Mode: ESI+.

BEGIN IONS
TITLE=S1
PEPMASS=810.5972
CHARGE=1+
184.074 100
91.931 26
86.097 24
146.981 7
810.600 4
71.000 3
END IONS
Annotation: Likely formula C46H84NO8P ([M+H]+, ion C46H85NO8P+). Class: Glycerophospholipids. RT 795 s.
Peaks: 86.097 C5H12N+; 184.074 C5H15NO4P+; 810.600 precursor

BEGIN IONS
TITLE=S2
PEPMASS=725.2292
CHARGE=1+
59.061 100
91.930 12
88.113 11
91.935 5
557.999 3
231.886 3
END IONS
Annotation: Small ions: 88.113 C5H14N+, 59.061 C2H7N2+. No formula scored well. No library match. RT 801 s.

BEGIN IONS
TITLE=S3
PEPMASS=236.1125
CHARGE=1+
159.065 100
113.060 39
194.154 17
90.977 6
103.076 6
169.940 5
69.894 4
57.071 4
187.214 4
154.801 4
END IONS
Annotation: [M+NH4]+ of C9H14O6; probably triacetin, CC(=O)OCC(COC(C)=O)OC(C)=O or a near isomer. RT 806 s.
Structure candidates for C9H14O6 [M+NH4]+, most likely first: triacetin, CC(=O)OCC(COC(C)=O)OC(C)=O 0.40; 1,1-diacetyloxypropan-2-yl acetate, CC(=O)OC(C)C(OC(C)=O)OC(C)=O 0.04; not listed 0.56
Peaks: 57.071 C4H9+; 103.076 C5H11O2+; 113.060 C6H9O2+; 159.065 C7H11O4+ loss of C2H7NO2

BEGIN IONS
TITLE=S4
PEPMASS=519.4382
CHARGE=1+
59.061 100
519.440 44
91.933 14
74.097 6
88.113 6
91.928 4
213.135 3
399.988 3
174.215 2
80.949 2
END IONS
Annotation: The ion is C31H60NaO4+. This ion alone may not settle the call. Some main peaks are unassigned, so the spectrum may be mixed. RT 807 s.

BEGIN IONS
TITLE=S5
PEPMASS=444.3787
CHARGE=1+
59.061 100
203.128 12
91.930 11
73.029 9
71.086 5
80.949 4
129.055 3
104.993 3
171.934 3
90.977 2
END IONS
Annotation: Small ions: 73.029 C3H5O2+, 59.061 C2H7N2+. Tentative formulas, best first: C24H50N3O4+ (68% of fragment height). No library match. RT 810 s.

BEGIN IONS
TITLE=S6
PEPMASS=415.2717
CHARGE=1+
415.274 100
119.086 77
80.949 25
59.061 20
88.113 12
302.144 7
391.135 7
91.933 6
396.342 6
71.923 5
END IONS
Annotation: Small ions: 119.086 C9H11+, 88.113 C5H14N+, 59.061 C2H7N2+. No formula scored well. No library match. RT 815 s.

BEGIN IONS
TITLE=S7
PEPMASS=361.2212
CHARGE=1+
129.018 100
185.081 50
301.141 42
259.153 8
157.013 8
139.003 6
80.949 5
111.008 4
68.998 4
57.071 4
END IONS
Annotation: [M+H]+ of C18H32O7, probably Tributyl citrate, CCCCOC(=O)CC(O)(CC(=O)OCCCC)C(=O)OCCCC. Class: Carboxylic acids and derivatives. RT 820 s.
Structure candidates for C18H32O7 [M+H]+, most likely first: Tributyl citrate, CCCCOC(=O)CC(O)(CC(=O)OCCCC)C(=O)OCCCC 0.86; tris(2-methylpropyl) 2-hydroxypropane-1,2,3-tricarboxylate, CC(C)COC(=O)CC(O)(CC(=O)OCC(C)C)C(=O)OCC(C)C 0.04; not listed 0.10
Peaks: 111.008 C5H3O3+; 129.018 C5H5O4+; 157.013 C6H5O5+; 185.081 C9H13O4+; 259.153 C13H23O5+

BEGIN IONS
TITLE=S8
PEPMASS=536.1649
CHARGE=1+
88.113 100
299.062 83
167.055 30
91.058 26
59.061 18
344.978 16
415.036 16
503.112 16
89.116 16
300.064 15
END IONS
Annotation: Likely siloxane background ion. RT 820 s.

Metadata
Species: Homo sapiens
Mass spectrometer: Q-Exactive
Study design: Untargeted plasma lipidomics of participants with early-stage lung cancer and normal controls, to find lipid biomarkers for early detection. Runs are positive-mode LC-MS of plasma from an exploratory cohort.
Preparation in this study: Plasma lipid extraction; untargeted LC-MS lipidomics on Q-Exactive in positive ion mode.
Method: positive mode LC-MS, Q-Exactive
Material: plasma
Clinical group: early-stage lung cancer
Dataset: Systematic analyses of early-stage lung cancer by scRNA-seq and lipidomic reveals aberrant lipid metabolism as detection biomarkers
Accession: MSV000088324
